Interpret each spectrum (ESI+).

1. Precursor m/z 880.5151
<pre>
130.098,3.0 C5H12N3O+
145.065,2.3 C10H9O+
174.124,2.7 C7H16N3O2+
242.186,3.1 C12H24N3O2+
288.192,4.0
356.254,3.4
560.355,11.3
561.359,4.1
596.391,7.7
597.394,11.0
598.396,3.8
614.401,5.0
615.407,4.5
632.412,14.2
633.416,4.3
660.407,6.2
843.485,2.5
844.491,4.0
861.493,6.9
862.504,25.0 C44H69N7NaO9+
863.509,8.0
880.514,100.0 C44H71N7NaO10+ precursor
</pre>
Tentative composition C44H71N7NaO10+. Observed at 201 s.

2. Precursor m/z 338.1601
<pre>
102.055,9.4
107.085,5.5 C8H11+
117.070,4.8 C9H9+
120.066,17.8
123.081,3.8
128.062,14.6 C10H8+•
131.086,5.6 C10H11+
135.044,4.0 C8H7O2+
135.081,3.6
139.075,9.7 C8H11O2+
141.070,3.3
143.086,100.0 C11H11+
144.089,5.0
145.065,75.6 C10H9O+
146.068,4.7
149.096,9.7 C10H13O+
159.081,4.6 C11H11O+
169.065,26.5 C12H9O+
177.091,5.8 C11H13O2+
187.075,53.9 C12H11O2+
188.078,3.6
247.133,3.4
</pre>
Tentative composition C17H24NO6+. Observed at 202 s.
Ranked candidates for C17H20O6 [M+NH4]+: Conchosin B, C=C1C(=O)OC2C1CCC(COC(C)=O)C1(O)C=CC(=O)C21C: 0.29; something else: 0.71

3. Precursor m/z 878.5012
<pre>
174.124,1.9
242.186,1.5
244.166,1.5
288.192,2.7
356.254,2.7
446.287,2.5 C24H41NNaO5+
514.349,1.9 C29H49NNaO5+
516.327,1.4
542.343,2.9
560.354,6.3 C30H51NNaO7+
561.359,1.2
578.380,2.6 C34H53NNaO5+
596.391,25.6 C34H55NNaO6+
597.394,4.0
614.401,6.2 C34H57NNaO7+
632.413,3.0 C34H59NNaO8+
686.422,1.7
824.470,2.0
842.479,4.6
860.490,15.1 C48H71NNaO11+
861.493,4.4
878.501,100.0 C48H73NNaO12+ precursor
</pre>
Tentative composition C48H73NNaO12+. Observed at 202 s.

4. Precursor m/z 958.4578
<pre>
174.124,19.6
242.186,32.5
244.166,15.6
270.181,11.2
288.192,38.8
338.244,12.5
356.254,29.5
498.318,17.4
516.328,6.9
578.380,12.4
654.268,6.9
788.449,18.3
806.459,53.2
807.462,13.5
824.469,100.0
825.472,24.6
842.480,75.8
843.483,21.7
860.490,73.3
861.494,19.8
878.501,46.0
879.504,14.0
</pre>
Losses from the precursor: SO3 to 878.501. Fragments with one fitting formula: 174.124 C7H16N3O2+. Formula: undetermined. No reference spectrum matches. Observed at 203 s.

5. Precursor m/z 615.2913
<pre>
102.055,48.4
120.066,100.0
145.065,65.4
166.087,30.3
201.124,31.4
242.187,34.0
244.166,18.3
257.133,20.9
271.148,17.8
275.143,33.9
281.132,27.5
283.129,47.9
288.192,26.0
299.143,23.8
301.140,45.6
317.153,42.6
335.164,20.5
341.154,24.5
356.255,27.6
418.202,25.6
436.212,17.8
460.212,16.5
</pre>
Fragments with one fitting formula: 166.087 C9H12NO2+, 120.066 C4H10NO3+, 102.055 C4H8NO2+. Ranked ion formulas (unconfirmed): C32H43N2O10+ (91% of fragment height). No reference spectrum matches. Observed at 204 s.

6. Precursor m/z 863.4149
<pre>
115.087,12.5 C5H11N2O+
120.081,15.3 C8H10N+
145.065,57.2 C10H9O+
183.149,100.0 C10H19N2O+
211.144,67.0 C11H19N2O2+
221.129,17.0 C12H17N2O2+
233.113,27.7 C9H17N2O5+
249.123,30.4 C13H17N2O3+
270.109,60.8 C11H16N3O5+
288.192,13.4 C13H26N3O4+
346.140,12.1 C17H20N3O5+
355.198,32.5
358.213,32.7 C20H28N3O3+
383.193,23.8 C17H27N4O6+
463.219,19.2
481.229,15.0
530.261,42.7
560.355,23.6
574.287,21.0
631.308,13.1 C30H43N6O9+
691.367,14.0
846.472,12.6
</pre>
Tentative composition C44H59N6O12+. Observed at 204 s.

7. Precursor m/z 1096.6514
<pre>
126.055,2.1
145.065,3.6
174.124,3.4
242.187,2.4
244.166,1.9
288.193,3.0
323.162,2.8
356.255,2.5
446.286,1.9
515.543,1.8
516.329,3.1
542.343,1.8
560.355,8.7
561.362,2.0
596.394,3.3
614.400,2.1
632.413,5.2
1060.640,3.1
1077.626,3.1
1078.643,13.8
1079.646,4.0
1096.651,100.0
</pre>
Losses from the precursor: H2O to 1078.643. Fragments with one fitting formula: 174.124 C7H16N3O2+, 126.055 C6H8NO2+. Formula: undetermined. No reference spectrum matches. Observed at 205 s.

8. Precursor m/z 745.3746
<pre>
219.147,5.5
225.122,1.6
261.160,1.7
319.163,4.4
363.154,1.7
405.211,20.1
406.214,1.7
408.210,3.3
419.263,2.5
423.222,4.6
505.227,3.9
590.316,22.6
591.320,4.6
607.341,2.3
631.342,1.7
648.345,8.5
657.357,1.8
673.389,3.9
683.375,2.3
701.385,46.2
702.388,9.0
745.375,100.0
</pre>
Losses from the precursor: CO2 to 701.385. Ranked ion formulas (unconfirmed): C35H57N2O15+ (94% of fragment height). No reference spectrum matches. Observed at 206 s.

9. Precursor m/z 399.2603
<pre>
102.091,4.2 C5H12NO+
131.118,3.2
144.102,4.5 C7H14NO2+
183.149,53.6 C10H19N2O+
184.153,3.8
197.092,12.7 C9H13N2O3+
211.144,61.8 C11H19N2O2+
212.148,3.8
225.069,3.1
228.171,100.0 C11H22N3O2+
229.174,6.3
241.155,3.9
251.139,23.2 C13H19N2O3+
269.150,29.6 C13H21N2O4+
270.153,3.3
382.140,4.6
</pre>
Tentative composition C19H35N4O5+. Observed at 207 s.

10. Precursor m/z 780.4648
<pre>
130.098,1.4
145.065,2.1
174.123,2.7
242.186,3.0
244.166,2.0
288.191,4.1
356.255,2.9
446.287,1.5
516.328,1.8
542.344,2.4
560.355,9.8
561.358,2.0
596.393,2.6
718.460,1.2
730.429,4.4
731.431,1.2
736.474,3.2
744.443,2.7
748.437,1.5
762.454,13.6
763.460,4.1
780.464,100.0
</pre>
Losses from the precursor: H2O to 762.454, 2 H2O to 744.443, CO2 to 736.474. Fragments with one fitting formula: 174.123 C7H16N3O2+, 130.098 C5H12N3O+. Formula: undetermined. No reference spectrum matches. Observed at 209 s.

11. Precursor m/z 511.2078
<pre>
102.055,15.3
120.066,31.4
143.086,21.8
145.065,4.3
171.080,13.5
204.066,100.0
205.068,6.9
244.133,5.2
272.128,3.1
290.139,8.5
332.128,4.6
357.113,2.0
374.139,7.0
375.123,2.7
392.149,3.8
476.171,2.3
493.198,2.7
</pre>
Ranked ion formulas (unconfirmed): C27H31N2O8+ (93% of fragment height). Assuming C27H31N2O8+: main product ions: 374.139 C23H20NO4+, 332.128 C21H18NO3+, 290.139 C16H20NO4+, 244.133 C15H18NO2+, 204.066 C11H10NO3+, 171.080 C12H11O+, 145.065 C10H9O+, 143.086 C11H11+, 120.066 C4H10NO3+, 102.055 C4H8NO2+. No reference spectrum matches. Observed at 211 s.

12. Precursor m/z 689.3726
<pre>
173.129,83.2 C8H17N2O2+
183.113,5.8 C9H15N2O2+
201.123,100.0 C9H17N2O3+
202.127,5.1
215.139,4.9 C10H19N2O3+
227.066,8.0 C9H11N2O5+
229.118,10.8 C10H17N2O4+
241.191,5.3 C13H25N2O2+
245.077,31.1 C9H13N2O6+
245.186,10.0 C12H25N2O3+
269.186,8.2 C14H25N2O3+
312.156,14.8 C14H22N3O5+
330.166,19.1 C14H24N3O6+
340.151,7.2 C15H22N3O6+
358.161,16.8 C15H24N3O7+
409.172,9.2
427.183,23.8
445.193,69.0 C18H29N4O9+
446.196,7.1
512.273,6.4
530.282,12.8 C23H40N5O9+
540.267,7.4 C24H38N5O9+
</pre>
Tentative composition C30H53N6O12+. Likely class: Carboxylic acids and derivatives. Observed at 211 s.
Ranked candidates for C30H52N6O12 [M+H]+: CC(C)CC(NC(=O)C(CO)NC(=O)C(CC(C)C)NC(=O)C(CCC(=O)O)NC(=O)C(CC(C)C)NC(=O)C(N)CC(=O)O)C(=O)O: 0.13; something else: 0.87

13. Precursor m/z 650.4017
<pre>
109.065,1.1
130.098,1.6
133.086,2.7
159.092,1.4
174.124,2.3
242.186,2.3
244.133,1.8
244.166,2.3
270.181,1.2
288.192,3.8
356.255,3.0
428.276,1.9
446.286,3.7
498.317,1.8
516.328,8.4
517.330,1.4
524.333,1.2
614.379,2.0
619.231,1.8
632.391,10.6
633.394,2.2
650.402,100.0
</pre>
Losses from the precursor: H2O to 632.391, 2 H2O to 614.379. Ranked ion formulas (unconfirmed): C34H56N3O9+ (91% of fragment height). If right, neutral C34H55N3O9, [M+H]+. Assuming C34H56N3O9+: fragments: 632.391 C34H54N3O8+, 614.379 C34H52N3O7+, 524.333 C27H46N3O7+, 516.328 C25H46N3O8+, 498.317 C25H44N3O7+, 446.286 C21H40N3O7+, 428.276 C21H38N3O6+, 356.255 C18H34N3O4+, 288.192 C13H26N3O4+, 270.181 C13H24N3O3+, 244.166 C11H22N3O3+, 244.133 C15H18NO2+, 242.186 C12H24N3O2+, 174.124 C7H16N3O2+, 159.092 C10H11N2+, 130.098 C5H12N3O+, 109.065 C7H9O+. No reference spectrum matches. Observed at 214 s.

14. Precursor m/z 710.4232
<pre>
174.122,3.0
242.187,2.2
288.192,2.7
356.254,2.2
514.349,2.8
634.407,5.6 C37H57NNaO6+
660.386,10.9
661.389,2.8
678.397,100.0 C38H57NNaO8+
679.400,23.5
710.422,15.2 C39H61NNaO9+ precursor
</pre>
Tentative composition C39H61NNaO9+. Observed at 215 s.

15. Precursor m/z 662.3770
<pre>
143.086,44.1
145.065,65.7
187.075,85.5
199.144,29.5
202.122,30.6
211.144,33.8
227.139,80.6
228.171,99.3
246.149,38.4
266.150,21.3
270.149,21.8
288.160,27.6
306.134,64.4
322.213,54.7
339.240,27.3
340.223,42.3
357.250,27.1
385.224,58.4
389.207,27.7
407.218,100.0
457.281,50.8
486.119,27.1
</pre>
Fragments with one fitting formula: 143.086 C11H11+. Formula: undetermined. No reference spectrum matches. Observed at 217 s.

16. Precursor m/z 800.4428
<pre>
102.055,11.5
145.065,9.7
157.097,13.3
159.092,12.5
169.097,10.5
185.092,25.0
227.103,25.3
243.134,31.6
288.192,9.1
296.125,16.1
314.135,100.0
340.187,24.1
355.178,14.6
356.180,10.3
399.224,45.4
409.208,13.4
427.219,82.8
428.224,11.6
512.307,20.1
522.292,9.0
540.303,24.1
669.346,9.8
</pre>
Fragments with one fitting formula: 169.097 C8H13N2O2+, 159.092 C10H11N2+, 157.097 C7H13N2O2+, 102.055 C4H8NO2+. Formula: undetermined. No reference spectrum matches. Observed at 217 s.

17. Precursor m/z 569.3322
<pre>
151.112,2.7
169.086,39.3 C9H13O3+
181.086,8.1 C10H13O3+
197.081,30.5 C10H13O4+
221.154,2.3
223.133,3.3
249.149,88.0 C15H21O3+
250.152,7.9
267.159,100.0 C15H23O4+
268.163,8.7
285.170,57.4 C15H25O5+
286.173,5.4
</pre>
Tentative composition C30H49O10+. Observed at 219 s.

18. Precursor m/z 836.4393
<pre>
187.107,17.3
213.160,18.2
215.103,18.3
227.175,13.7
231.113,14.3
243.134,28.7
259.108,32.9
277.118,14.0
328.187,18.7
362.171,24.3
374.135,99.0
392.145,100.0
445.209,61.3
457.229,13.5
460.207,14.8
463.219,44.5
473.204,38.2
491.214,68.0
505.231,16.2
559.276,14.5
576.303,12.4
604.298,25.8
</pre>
Formula: undetermined. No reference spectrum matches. Observed at 220 s.

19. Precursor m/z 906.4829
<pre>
145.065,42.8 C10H9O+
166.086,21.4 C9H12NO2+
168.102,19.9 C9H14NO2+
183.113,22.1
185.129,13.5
200.115,12.5
201.124,100.0
219.134,21.0
283.129,21.9
288.192,13.3
345.181,41.7
363.192,61.4
387.192,13.9
401.240,60.6 C20H35NO7+•
488.240,14.6 C27H36O8+•
506.250,41.7 C27H38O9+•
545.297,21.7 C27H45O11+
563.308,17.9 C27H47O12+
601.357,15.4 C31H53O11+
706.367,19.0 C33H56NO15+
745.415,19.5 C41H61O12+
763.425,18.9 C41H63O13+
</pre>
Tentative composition C47H72NO16+. Observed at 222 s.

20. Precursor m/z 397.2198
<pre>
169.047,11.9 C6H10NaO4+
209.079,2.9
227.089,85.0 C9H16NaO5+
228.092,3.6
263.126,5.0 C13H20NaO4+
280.160,4.1
281.137,2.3
361.199,2.7
379.209,5.9 C19H32NaO6+
397.220,100.0 C19H34NaO7+ precursor
</pre>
Tentative composition C19H34NaO7+. Observed at 223 s.

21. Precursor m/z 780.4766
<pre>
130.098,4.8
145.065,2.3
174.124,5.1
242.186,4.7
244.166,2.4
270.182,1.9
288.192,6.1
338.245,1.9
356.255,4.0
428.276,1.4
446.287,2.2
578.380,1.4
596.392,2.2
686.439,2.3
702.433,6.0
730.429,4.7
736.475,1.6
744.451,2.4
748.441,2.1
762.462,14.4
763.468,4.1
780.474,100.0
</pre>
Fragments with one fitting formula: 174.124 C7H16N3O2+, 130.098 C5H12N3O+. Formula: undetermined. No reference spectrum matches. Observed at 224 s.

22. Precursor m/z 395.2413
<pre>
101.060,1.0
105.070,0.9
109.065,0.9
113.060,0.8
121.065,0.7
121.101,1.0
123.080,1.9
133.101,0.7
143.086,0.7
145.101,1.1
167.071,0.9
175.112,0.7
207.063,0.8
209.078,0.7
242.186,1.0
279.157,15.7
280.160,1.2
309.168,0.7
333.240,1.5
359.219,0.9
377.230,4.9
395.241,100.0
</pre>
Losses from the precursor: H2O to 377.230. Fragments with one fitting formula: 167.071 C9H11O3+, 145.101 C11H13+, 123.080 C8H11O+, 121.101 C9H13+, 113.060 C6H9O2+, 109.065 C7H9O+, 105.070 C8H9+, 101.060 C5H9O2+. Formula: undetermined. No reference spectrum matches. Observed at 226 s.

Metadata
Organism: Streptomyces sp.
Mass spectrometer: Q Exactive
Medium: ISP-2 agar
Method: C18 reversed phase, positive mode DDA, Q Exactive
Time: 14 days
Material: culture extract
Extract: methanol
Study: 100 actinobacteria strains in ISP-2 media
